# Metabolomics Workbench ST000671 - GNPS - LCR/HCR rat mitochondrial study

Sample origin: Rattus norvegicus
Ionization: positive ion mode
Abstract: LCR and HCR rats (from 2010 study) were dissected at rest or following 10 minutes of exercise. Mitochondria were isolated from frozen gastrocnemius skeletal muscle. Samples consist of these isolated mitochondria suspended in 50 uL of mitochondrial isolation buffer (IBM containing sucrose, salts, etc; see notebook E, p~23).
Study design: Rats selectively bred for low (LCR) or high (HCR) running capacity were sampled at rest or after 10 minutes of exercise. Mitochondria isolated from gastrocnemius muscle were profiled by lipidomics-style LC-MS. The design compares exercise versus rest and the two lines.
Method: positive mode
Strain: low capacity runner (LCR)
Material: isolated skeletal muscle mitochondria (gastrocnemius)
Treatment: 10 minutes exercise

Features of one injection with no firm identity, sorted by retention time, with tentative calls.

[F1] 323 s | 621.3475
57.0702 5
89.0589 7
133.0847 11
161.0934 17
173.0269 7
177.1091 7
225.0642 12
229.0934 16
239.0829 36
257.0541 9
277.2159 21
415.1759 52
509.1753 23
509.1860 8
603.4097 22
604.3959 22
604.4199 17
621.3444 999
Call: Small ions: 89.0589 C4H9O2+, 57.0702 C4H9+.

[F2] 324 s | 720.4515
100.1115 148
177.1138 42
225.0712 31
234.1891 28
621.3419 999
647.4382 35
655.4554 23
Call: Small ions: 100.1115 C6H14N+. Tentative formulas, best first: C40H66NO8S+, score 0.08.

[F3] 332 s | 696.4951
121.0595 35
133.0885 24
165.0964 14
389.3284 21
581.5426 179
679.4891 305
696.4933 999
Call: Tentative formulas, best first: C39H71NO7P+, score 0.38.

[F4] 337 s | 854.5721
125.0015 6
184.0726 164 C5H15NO4P+
577.5186 115 C37H69O4+
837.5449 14 C43H82O13P+
854.5692 999 C43H85NO13P+ precursor
Call: Best ion formula, uncertain: C43H85NO13P+. Estimated probability 0.59.

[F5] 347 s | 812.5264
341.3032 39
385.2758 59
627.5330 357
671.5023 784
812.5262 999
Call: Best ion formula, uncertain: C47H75NO8P+.

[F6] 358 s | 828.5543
146.9807 6
623.4970 12
623.5217 5
627.5385 9
628.5393 31
629.5342 10
645.4846 178
769.4760 165 C43H71NaO8P+
807.5797 6
811.5643 16
828.5522 999 C46H80NNaO8P+ precursor
Call: Likely formula C46H80NO8P ([M+Na]+, ion C46H80NNaO8P+). Class: Glycerophospholipids. Estimated probability 0.89.

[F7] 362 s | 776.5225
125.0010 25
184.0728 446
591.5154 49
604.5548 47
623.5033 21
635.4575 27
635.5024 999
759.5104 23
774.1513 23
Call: The ion is C44H75NO8P+.

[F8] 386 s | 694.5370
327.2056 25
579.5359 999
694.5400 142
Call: The ion is C37H77NO8P+.

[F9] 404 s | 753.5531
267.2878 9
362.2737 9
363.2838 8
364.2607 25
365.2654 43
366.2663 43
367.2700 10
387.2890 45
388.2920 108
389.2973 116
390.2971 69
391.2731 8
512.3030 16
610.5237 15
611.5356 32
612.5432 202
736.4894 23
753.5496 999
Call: Tentative formulas, best first: C42H78N2O7P+, score 0.15.

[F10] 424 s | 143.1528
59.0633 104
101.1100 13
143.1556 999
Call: Likely formula C8H18N2 ([M+H]+, ion C8H19N2+).

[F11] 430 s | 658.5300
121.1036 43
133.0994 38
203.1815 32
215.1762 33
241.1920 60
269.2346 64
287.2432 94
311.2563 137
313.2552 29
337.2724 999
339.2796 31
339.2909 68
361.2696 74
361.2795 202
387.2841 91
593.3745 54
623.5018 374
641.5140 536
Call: Best ion formula, uncertain: C41H70NO5+.

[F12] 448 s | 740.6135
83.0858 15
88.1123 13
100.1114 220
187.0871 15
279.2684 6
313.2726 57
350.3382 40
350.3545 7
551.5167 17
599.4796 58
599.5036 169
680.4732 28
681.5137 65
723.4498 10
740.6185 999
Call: Small ions: 100.1114 C6H14N+, 88.1123 C5H14N+, 83.0858 C6H11+.

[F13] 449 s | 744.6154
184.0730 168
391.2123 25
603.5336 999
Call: Tentative formulas, best first: C46H82NO6+, score 0.28.

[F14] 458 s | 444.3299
121.0637 42 C8H9O+
121.0707 24
233.1870 50
277.2037 145
315.1777 383
427.3067 717 C24H43O6+
427.3319 22
444.3307 999 C24H46NO6+ precursor
Call: Tentatively CC(C)(C)CC(C)(C)c1ccc(OCCOCCOCCOCCOCCO)cc1 (C24H42O6, [M+NH4]+). Class: Benzene and substituted derivatives. A better scan would help confirm this. Estimated probability 0.69.
Candidates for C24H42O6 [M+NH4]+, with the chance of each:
0.69 CC(C)(C)CC(C)(C)c1ccc(OCCOCCOCCOCCOCCO)cc1
0.03 CCCCCC(C)(C)c1ccc(OCCOCCOCCOCCOCCO)cc1
0.28 other

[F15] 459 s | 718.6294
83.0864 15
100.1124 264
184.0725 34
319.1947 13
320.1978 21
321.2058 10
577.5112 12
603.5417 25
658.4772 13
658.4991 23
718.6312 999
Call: Small ions: 100.1124 C6H14N+, 83.0864 C6H11+. Tentative formulas, best first: C45H84NO5+, score 0.19.

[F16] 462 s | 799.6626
113.1330 13 C8H17+
125.0016 23
149.0261 90
167.0271 22
184.0734 258 C5H15NO4P+
391.2790 31
391.2938 131 C23H39N2O3+
392.2911 118 C20H43NO4P+
401.1950 21
403.2062 28
603.5303 9
616.5278 43
658.5822 70
739.4802 99
756.4940 96
781.6633 39 C46H90N2O5P+
799.6657 999 C46H92N2O6P+ precursor
Call: Likely the lipid SM 41:2;O2 (C46H91N2O6P, [M+H]+). Estimated probability 0.71.

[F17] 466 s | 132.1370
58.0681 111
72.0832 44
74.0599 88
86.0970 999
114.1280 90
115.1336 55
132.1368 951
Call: Small ions: 114.1280 C7H16N+, 86.0970 C5H12N+, 74.0599 C3H8NO+. Possible markers: 86.0970 (leucine or isoleucine immonium).

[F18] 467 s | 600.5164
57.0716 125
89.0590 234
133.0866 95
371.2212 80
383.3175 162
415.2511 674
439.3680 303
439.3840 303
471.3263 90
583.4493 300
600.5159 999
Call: Best ion formula, uncertain: C35H70NO6+.

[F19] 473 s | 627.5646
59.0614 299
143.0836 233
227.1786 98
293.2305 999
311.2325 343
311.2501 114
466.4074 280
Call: Small ions: 59.0614 C2H7N2+. Tentative formulas, best first: C37H75N2O5+, score 0.21.

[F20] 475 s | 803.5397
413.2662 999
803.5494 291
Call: Best ion formula, uncertain: C48H76NaO8+. Estimated probability 0.81.

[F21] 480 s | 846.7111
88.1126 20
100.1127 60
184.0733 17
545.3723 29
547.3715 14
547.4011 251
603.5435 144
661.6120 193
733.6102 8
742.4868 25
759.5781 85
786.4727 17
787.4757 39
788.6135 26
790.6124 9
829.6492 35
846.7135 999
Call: Small ions: 100.1127 C6H14N+, 88.1126 C5H14N+.

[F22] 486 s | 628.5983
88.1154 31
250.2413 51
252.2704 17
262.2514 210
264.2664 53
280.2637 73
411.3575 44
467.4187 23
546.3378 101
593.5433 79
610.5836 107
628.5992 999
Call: A weak lead: Cer 42:3;O2, C42H79NO3, [M+H-H2O]+.

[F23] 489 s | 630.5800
55.0573 8
83.0871 22
100.1126 224 C6H14N+
630.5800 999 C39H77NNaO3+ precursor
Call: Likely the lipid Cer 39:1;O2 (C39H77NO3, [M+Na]+). This ion alone may not settle the call. Estimated probability 0.83.

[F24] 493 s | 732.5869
184.0661 44
184.0762 140 C12H10NO+
732.5939 999 C41H83NO7P+ precursor
Call: Likely the lipid PC O-33:1 (C41H82NO7P, [M+H]+). A better scan would help confirm this. Estimated probability 0.75.

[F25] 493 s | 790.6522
117.0702 6
135.1145 11
184.0738 85 C9H12O4+•
491.3730 88 C30H51O5+
493.3913 201 C30H53O5+
495.3972 9
517.3906 294 C32H53O5+
575.5024 122 C37H67O4+
575.5339 13
601.5173 106 C39H69O4+
605.5535 33 C39H73O4+
649.5384 14 C40H73O6+
747.4875 28
755.6130 15
773.6026 8
773.6349 36 C48H85O7+
773.6850 11
790.6511 999 C48H88NO7+ precursor
Call: Best ion formula, uncertain: C48H88NO7+.
